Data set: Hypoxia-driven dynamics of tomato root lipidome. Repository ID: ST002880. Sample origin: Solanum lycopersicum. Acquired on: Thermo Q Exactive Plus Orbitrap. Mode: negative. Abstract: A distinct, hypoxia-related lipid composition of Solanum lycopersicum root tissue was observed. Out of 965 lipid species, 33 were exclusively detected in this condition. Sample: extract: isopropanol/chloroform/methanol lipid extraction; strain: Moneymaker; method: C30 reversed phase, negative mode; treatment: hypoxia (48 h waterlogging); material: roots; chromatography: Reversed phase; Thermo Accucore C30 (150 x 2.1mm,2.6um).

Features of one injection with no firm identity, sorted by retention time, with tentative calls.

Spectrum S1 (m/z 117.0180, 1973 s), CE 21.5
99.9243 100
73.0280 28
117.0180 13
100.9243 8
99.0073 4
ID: Reads as inorganic or metal-containing ion. The spectrum may be mixed.

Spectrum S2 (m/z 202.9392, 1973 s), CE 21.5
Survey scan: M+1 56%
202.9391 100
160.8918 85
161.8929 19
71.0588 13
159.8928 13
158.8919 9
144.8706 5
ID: Reads as inorganic or metal-containing ion.

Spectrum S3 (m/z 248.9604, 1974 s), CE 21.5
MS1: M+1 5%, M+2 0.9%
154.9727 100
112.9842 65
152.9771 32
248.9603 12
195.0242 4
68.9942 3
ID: Reads as inorganic or metal-containing ion.

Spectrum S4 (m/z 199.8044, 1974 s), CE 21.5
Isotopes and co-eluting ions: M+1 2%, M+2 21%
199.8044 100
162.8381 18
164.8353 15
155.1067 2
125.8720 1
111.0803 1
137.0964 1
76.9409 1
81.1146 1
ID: Reads as inorganic or metal-containing ion. A better scan would help confirm this.

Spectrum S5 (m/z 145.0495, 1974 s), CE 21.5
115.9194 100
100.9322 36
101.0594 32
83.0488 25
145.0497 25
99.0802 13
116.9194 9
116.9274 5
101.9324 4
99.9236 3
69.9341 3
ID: Reads as inorganic or metal-containing ion. A better scan would help confirm this. The spectrum may be mixed.

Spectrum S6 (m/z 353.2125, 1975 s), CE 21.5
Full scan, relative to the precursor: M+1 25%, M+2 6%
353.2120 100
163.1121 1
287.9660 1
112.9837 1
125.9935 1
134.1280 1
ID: Ion formula probably C23H29O3-.

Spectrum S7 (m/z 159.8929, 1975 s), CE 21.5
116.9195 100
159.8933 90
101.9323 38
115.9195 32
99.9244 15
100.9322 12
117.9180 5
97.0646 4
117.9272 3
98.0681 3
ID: Reads as inorganic or metal-containing ion. The spectrum may be mixed.

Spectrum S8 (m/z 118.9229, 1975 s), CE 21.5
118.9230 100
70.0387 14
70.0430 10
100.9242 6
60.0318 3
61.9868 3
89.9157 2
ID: Reads as inorganic or metal-containing ion. A better scan would help confirm this. The spectrum may be mixed.
